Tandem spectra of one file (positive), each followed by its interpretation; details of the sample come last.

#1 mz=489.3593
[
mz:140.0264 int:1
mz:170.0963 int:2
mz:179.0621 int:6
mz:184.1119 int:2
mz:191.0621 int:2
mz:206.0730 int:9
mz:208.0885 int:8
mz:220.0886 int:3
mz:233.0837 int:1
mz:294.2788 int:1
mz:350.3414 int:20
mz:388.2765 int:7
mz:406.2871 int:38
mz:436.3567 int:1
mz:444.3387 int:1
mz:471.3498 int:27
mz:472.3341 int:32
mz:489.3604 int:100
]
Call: Ranked ion formulas (unconfirmed): C30H50ClN2O+, score 0.27. Precursor loses NH3 to 472.3341, H2O to 471.3498. Observed at 2469 s.

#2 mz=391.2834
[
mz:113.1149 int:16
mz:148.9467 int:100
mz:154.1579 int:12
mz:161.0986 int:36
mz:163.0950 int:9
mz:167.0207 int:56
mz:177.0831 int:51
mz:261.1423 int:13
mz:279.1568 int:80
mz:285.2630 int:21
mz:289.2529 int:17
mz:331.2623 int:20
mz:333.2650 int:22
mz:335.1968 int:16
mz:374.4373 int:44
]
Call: Ion formula probably C24H39O4+. This scan alone may not settle the call. Observed at 2471 s.

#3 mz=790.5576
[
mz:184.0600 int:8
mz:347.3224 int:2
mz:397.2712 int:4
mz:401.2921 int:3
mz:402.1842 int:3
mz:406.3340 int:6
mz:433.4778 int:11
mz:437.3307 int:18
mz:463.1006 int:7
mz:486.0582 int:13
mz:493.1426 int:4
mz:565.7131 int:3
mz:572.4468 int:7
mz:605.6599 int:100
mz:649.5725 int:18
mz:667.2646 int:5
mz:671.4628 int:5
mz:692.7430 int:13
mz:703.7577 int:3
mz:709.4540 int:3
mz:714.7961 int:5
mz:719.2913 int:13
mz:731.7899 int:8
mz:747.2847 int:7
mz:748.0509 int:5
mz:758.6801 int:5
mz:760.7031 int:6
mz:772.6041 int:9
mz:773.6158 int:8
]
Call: Ion formula probably C42H81NO10P+. This scan alone may not settle the call. Observed at 2474 s.

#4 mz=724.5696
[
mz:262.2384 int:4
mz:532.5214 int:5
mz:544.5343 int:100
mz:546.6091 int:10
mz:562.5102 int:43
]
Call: Ion formula probably C42H78NO8+. Observed at 2475 s.

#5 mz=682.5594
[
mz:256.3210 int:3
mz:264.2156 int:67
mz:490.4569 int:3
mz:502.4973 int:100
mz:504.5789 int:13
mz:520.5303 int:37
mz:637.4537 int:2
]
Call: Tentatively the lipid HexCer 34:1;O2 (C40H77NO8, [M+H-H2O]+). (p = 0.70). Observed at 2480 s.
Peak formulas, by exact mass: m/z 264.2156 C13H30NO4+ | m/z 502.4973 C34H64NO+ (loss of C6H12O6)

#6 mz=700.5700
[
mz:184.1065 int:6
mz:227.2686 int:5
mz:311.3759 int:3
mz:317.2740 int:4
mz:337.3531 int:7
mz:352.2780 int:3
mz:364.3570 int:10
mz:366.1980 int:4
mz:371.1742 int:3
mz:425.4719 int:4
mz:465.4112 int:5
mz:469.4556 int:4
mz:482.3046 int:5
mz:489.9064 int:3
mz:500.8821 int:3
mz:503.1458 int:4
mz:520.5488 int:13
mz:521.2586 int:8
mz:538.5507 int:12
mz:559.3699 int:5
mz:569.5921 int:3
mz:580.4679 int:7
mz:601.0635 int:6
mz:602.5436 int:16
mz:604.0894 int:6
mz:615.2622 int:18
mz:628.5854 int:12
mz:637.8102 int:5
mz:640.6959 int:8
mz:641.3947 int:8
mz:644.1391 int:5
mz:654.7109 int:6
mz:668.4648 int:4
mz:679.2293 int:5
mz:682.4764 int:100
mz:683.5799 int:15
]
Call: The ion is C40H78NO8+. This scan alone may not settle the call. Some main peaks are unassigned, so the spectrum may be mixed. Observed at 2483 s.

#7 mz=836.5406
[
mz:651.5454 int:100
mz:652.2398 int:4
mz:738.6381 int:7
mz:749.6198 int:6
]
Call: Ion formula probably C46H79NO10P+. Class: Glycerophospholipids. This scan alone may not settle the call. (p = 0.70). Observed at 2487 s.
Peak formulas, by exact mass: m/z 651.5454 C40H76O4P+ (loss of C6H3NO6)

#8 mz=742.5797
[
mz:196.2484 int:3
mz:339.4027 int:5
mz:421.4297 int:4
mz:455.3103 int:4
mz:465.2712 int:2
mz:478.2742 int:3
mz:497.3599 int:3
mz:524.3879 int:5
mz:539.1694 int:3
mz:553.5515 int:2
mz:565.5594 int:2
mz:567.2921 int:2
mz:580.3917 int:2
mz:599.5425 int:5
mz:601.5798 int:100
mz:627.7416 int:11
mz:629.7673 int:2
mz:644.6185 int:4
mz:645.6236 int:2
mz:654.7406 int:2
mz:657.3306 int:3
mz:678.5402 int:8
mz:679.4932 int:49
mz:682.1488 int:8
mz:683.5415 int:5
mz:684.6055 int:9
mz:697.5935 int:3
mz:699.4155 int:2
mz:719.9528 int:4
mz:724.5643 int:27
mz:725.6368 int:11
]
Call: Tentatively the lipid HexCer 36:1;O4 (C42H81NO10, [M+H-H2O]+). (p = 0.58). Observed at 2492 s.
Peak formulas, by exact mass: m/z 601.5798 C40H75NO2+•

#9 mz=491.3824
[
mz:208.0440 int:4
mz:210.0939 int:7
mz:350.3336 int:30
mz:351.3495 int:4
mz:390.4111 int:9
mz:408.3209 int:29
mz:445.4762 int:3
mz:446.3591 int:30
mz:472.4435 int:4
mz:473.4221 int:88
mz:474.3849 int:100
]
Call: Ion formula probably C29H51N2O4+. This scan alone may not settle the call. Observed at 2495 s.

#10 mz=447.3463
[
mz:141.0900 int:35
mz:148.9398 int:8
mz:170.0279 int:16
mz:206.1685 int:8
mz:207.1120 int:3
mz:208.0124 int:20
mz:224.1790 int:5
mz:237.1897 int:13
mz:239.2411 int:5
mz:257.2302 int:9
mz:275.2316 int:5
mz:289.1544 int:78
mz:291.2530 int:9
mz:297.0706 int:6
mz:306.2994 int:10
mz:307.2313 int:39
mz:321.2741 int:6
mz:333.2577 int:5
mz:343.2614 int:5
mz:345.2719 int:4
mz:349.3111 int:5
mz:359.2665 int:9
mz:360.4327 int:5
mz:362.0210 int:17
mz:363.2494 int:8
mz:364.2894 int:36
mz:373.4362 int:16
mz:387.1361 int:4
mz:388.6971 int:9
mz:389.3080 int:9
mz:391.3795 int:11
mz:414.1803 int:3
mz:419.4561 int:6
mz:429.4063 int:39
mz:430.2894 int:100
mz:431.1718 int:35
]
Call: Ion formula probably C28H47O4+. This scan alone may not settle the call. Some main peaks are unassigned, so the spectrum may be mixed. Observed at 2499 s.

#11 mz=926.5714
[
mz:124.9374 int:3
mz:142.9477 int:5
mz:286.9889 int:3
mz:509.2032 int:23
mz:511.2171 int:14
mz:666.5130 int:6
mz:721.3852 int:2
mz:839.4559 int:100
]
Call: Ion formula probably C49H85NO13P+. This ion alone may not settle the call. Observed at 2502 s.

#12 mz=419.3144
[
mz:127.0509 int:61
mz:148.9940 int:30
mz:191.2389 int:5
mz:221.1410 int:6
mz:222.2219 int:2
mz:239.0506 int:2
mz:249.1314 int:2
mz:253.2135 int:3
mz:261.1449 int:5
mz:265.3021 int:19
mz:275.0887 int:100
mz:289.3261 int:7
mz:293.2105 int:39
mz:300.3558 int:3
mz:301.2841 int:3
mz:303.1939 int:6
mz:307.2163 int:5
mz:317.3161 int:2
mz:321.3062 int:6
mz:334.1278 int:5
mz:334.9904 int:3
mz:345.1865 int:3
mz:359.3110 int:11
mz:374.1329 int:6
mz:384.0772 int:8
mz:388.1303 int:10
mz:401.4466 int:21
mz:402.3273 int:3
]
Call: Ion formula probably C26H43O4+. Some main peaks are unassigned, so the spectrum may be mixed. Observed at 2509 s.

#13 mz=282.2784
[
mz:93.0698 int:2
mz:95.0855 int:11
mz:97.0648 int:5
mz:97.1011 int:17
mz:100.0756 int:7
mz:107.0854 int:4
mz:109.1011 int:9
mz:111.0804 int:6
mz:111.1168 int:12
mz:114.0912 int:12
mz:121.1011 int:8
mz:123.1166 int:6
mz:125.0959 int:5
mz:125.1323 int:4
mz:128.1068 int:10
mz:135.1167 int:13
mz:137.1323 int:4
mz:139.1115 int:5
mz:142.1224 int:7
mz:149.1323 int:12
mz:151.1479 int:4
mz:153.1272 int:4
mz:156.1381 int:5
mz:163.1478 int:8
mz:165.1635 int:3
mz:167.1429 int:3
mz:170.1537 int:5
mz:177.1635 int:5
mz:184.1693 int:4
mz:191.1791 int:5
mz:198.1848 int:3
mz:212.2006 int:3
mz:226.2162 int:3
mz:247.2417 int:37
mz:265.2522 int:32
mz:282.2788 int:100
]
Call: Tentatively the lipid FA 18:1 amide (C18H35NO, [M+H]+). (p = 0.53). Observed at 2519 s.
Peak formulas, by exact mass: m/z 93.0698 C7H9+ (loss of C11H27NO) | m/z 95.0855 C7H11+ (loss of C11H25NO) | m/z 97.0648 C6H9O+ (loss of C12H27N) | m/z 97.1011 C7H13+ (loss of C11H23NO) | m/z 100.0756 C5H10NO+ (loss of C13H26) | m/z 107.0854 C8H11+ (loss of C10H25NO) | m/z 109.1011 C8H13+ (loss of C10H23NO) | m/z 111.0804 C7H11O+ (loss of C11H25N) | m/z 111.1168 C8H15+ (loss of C10H21NO) | m/z 114.0912 C6H12NO+ (loss of C12H24) | m/z 121.1011 C9H13+ (loss of C9H23NO) | m/z 123.1166 C9H15+ (loss of C9H21NO) | m/z 125.0959 C8H13O+ (loss of C10H23N) | m/z 125.1323 C9H17+ (loss of C9H19NO) | m/z 128.1068 C7H14NO+ (loss of C11H22) | m/z 135.1167 C10H15+ (loss of C8H21NO) | m/z 137.1323 C10H17+ (loss of C8H19NO) | m/z 139.1115 C9H15O+ (loss of C9H21N) | m/z 142.1224 C8H16NO+ (loss of C10H20) | m/z 149.1323 C11H17+ (loss of C7H19NO) | m/z 151.1479 C11H19+ (loss of C7H17NO) | m/z 153.1272 C10H17O+ (loss of C8H19N) | m/z 156.1381 C9H18NO+ (loss of C9H18) | m/z 165.1635 C12H21+ (loss of C6H15NO) | m/z 167.1429 C11H19O+ (loss of C7H17N) | m/z 170.1537 C10H20NO+ (loss of C8H16) | m/z 184.1693 C11H22NO+ (loss of C7H14) | m/z 198.1848 C12H24NO+ (loss of C6H12) | m/z 212.2006 C13H26NO+ (loss of C5H10) | m/z 226.2162 C14H28NO+ (loss of C4H8) | m/z 247.2417 C18H31+ (loss of H2O + NH3) | m/z 265.2522 C18H33O+ (loss of NH3) | m/z 282.2788 precursor

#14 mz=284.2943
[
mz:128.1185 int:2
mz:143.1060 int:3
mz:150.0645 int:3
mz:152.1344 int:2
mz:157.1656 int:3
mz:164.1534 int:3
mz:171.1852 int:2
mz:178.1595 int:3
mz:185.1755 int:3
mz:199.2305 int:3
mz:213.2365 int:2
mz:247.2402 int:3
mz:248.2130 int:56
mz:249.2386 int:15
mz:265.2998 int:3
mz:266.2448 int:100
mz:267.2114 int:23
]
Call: Ion formula probably C18H38NO+. Some main peaks are unassigned, so the spectrum may be mixed. Observed at 2521 s.

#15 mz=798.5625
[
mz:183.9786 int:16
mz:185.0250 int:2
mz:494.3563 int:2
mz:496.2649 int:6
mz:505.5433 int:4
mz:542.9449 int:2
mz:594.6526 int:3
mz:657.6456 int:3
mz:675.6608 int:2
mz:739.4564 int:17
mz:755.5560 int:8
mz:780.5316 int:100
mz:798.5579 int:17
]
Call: Ion formula probably C44H81NO9P+. This scan alone may not settle the call. (p = 0.70). Observed at 2525 s.
Peak formulas, by exact mass: m/z 496.2649 C22H43NO9P+ | m/z 755.5560 C43H80O8P+ (loss of HNCO) | m/z 780.5316 C44H77O9P+• | m/z 798.5579 precursor

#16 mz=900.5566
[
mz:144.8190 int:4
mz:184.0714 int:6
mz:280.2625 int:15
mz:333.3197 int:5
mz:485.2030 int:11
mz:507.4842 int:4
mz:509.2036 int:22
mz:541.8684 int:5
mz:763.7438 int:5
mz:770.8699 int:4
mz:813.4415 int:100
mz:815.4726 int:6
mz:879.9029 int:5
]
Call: Ion formula probably C47H83NO13P+. This ion alone may not settle the call. Observed at 2529 s.

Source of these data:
Source: Mus musculus
Instrument: LTQ Orbitrap Velos
Time: 2 days
Treatment: mock (PBS)
Extract: MPLEx chloroform/methanol, lipid phase
Material: brain cortex
Strain: C57BL/6J
Method: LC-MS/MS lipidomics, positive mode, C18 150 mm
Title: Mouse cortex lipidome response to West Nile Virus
Keywords: omics, lipidomics, WNV
Repository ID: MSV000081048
